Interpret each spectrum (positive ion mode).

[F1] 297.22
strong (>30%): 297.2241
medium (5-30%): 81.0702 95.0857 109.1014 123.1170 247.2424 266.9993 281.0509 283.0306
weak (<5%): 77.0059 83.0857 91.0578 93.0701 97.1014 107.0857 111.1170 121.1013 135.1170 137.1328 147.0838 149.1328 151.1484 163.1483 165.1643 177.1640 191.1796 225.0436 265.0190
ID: Small ions: 165.1643 C12H21+, 163.1483 C12H19+, 151.1484 C11H19+, 149.1328 C11H17+, 137.1328 C10H17+, 135.1170 C10H15+, 123.1170 C9H15+, 121.1013 C9H13+, 111.1170 C8H15+, 109.1014 C8H13+, 107.0857 C8H11+, 97.1014 C7H13+, 95.0857 C7H11+, 93.0701 C7H9+, 83.0857 C6H11+, 81.0702 C6H9+. Retention 10.9 min.

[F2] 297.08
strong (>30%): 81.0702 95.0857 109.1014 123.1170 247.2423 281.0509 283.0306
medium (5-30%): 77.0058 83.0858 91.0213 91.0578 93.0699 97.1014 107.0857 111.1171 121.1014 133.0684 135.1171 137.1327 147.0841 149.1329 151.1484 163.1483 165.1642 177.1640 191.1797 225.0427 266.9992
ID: Small ions: 135.1171 C10H15+, 123.1170 C9H15+, 121.1014 C9H13+, 111.1171 C8H15+, 109.1014 C8H13+, 107.0857 C8H11+, 97.1014 C7H13+, 95.0857 C7H11+, 93.0699 C7H9+, 83.0858 C6H11+, 81.0702 C6H9+. Retention 10.9 min.

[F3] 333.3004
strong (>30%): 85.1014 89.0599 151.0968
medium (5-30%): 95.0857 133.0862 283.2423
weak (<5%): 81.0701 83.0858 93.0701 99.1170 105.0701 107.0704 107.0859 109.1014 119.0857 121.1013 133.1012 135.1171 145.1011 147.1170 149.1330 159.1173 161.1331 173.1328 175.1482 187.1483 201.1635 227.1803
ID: Small ions: 151.0968 C6H15O4+, 133.0862 C6H13O3+, 95.0857 C7H11+, 89.0599 C4H9O2+, 85.1014 C6H13+. Commonly read as 133.0862 (polyethylene glycol unit), 89.0599 (polyethylene glycol unit), though other structures fit. Retention 10.9 min.

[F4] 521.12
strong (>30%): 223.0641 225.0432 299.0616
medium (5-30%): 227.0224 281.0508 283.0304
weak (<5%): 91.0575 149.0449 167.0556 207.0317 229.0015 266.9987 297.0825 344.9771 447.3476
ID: Reads as siloxane background ion. Retention 11.0 min.

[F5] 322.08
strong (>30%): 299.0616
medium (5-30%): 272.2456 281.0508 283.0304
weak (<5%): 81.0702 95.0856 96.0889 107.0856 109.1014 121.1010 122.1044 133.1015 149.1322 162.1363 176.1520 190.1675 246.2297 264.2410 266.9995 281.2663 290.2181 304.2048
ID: Reads as siloxane background ion. Retention 11.0 min.

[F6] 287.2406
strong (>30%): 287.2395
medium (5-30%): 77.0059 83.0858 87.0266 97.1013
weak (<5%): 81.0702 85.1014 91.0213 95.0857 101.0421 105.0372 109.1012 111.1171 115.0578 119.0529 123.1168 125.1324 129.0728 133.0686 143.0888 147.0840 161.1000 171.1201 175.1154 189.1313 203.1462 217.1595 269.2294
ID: Small ions: 111.1171 C8H15+, 97.1013 C7H13+, 85.1014 C6H13+, 83.0858 C6H11+, 81.0702 C6H9+. Retention 11.0 min.

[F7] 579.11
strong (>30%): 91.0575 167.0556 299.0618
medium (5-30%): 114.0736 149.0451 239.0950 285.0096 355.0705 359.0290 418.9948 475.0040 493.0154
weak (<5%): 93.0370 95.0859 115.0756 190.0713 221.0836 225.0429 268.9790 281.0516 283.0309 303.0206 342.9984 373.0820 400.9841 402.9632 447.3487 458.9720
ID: Reads as siloxane background ion. Retention 10.9 min.

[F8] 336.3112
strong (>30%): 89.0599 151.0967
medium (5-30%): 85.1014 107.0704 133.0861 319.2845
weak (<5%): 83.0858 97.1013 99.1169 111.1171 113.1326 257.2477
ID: Small ions: 151.0967 C6H15O4+, 133.0861 C6H13O3+, 107.0704 C4H11O3+, 89.0599 C4H9O2+, 85.1014 C6H13+. Commonly read as 133.0861 (polyethylene glycol unit), 89.0599 (polyethylene glycol unit), though other structures fit. Retention 10.9 min.

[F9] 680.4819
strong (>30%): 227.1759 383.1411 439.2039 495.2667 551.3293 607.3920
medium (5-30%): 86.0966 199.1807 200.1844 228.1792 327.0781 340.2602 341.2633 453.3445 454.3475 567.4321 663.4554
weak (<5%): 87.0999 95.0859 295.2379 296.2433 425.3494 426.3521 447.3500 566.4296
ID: Small ions: 86.0966 C5H12N+. Commonly read as 86.0966 (leucine or isoleucine immonium), though other structures fit. Retention 11.0 min.

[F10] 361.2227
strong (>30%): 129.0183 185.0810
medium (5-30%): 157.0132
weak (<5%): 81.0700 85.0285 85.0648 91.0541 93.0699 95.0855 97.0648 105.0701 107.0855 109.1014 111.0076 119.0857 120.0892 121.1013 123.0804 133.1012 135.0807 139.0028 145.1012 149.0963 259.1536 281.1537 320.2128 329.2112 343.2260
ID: Small ions: 157.0132 C6H5O5+, 129.0183 C5H5O4+. Retention 10.8 min.

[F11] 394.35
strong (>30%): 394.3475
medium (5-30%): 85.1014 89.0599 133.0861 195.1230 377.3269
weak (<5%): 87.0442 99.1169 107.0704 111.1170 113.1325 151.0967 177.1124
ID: Small ions: 151.0967 C6H15O4+, 133.0861 C6H13O3+, 107.0704 C4H11O3+, 89.0599 C4H9O2+, 85.1014 C6H13+. Commonly read as 133.0861 (polyethylene glycol unit), 89.0599 (polyethylene glycol unit), though other structures fit. Retention 10.8 min.

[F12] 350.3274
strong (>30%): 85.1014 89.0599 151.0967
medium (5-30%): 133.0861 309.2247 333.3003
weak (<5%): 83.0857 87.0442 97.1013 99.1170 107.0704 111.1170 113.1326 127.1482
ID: Small ions: 151.0967 C6H15O4+, 133.0861 C6H13O3+, 89.0599 C4H9O2+, 85.1014 C6H13+. Commonly read as 133.0861 (polyethylene glycol unit), 89.0599 (polyethylene glycol unit), though other structures fit. Retention 10.9 min.

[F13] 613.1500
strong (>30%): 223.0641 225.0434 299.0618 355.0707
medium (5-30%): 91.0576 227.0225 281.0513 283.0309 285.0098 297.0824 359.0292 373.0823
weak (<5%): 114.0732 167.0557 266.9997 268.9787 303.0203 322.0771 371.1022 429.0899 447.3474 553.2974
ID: Reads as siloxane background ion. Retention 11.0 min.

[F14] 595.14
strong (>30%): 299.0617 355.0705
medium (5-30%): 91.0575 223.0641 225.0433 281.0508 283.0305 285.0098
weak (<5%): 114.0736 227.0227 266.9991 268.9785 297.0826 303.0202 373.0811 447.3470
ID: Reads as siloxane background ion. Retention 11.0 min.

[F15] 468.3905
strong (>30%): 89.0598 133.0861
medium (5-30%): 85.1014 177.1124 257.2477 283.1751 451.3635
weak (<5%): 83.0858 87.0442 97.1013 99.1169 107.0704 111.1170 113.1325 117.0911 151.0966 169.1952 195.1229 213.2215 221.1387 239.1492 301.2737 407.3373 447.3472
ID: Small ions: 133.0861 C6H13O3+, 89.0598 C4H9O2+, 85.1014 C6H13+. Commonly read as 133.0861 (polyethylene glycol unit), 89.0598 (polyethylene glycol unit), though other structures fit. Retention 10.9 min.

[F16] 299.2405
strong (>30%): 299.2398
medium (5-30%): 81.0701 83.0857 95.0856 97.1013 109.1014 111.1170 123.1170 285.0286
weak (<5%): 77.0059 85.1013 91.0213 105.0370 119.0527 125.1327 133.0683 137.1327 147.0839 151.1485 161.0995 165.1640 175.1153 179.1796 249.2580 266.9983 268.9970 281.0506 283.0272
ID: Small ions: 165.1640 C12H21+, 151.1485 C11H19+, 137.1327 C10H17+, 125.1327 C9H17+, 123.1170 C9H15+, 111.1170 C8H15+, 109.1014 C8H13+, 97.1013 C7H13+, 95.0856 C7H11+, 85.1013 C6H13+, 83.0857 C6H11+, 81.0701 C6H9+. Retention 10.9 min.

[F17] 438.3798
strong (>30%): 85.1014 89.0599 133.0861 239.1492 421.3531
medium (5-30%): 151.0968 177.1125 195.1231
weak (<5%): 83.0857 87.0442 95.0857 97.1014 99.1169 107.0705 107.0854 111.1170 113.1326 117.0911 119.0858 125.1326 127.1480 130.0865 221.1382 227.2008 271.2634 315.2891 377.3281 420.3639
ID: Small ions: 151.0968 C6H15O4+, 133.0861 C6H13O3+, 89.0599 C4H9O2+, 85.1014 C6H13+. Commonly read as 133.0861 (polyethylene glycol unit), 89.0599 (polyethylene glycol unit), though other structures fit. Retention 10.8 min.

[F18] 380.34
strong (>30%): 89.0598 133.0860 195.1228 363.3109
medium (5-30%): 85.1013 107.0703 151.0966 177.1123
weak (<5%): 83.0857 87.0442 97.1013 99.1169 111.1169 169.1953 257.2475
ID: Small ions: 151.0966 C6H15O4+, 133.0860 C6H13O3+, 107.0703 C4H11O3+, 89.0598 C4H9O2+, 85.1013 C6H13+. Commonly read as 133.0860 (polyethylene glycol unit), 89.0598 (polyethylene glycol unit), though other structures fit. Retention 10.9 min.

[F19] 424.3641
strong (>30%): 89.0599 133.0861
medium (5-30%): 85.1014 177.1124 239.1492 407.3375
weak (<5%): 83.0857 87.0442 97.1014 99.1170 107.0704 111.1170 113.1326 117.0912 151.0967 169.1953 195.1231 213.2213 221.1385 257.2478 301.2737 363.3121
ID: Small ions: 133.0861 C6H13O3+, 89.0599 C4H9O2+, 85.1014 C6H13+. Commonly read as 133.0861 (polyethylene glycol unit), 89.0599 (polyethylene glycol unit), though other structures fit. Retention 10.9 min.

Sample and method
Source given for the study: environmental samples
MS platform: Q Exactive
Run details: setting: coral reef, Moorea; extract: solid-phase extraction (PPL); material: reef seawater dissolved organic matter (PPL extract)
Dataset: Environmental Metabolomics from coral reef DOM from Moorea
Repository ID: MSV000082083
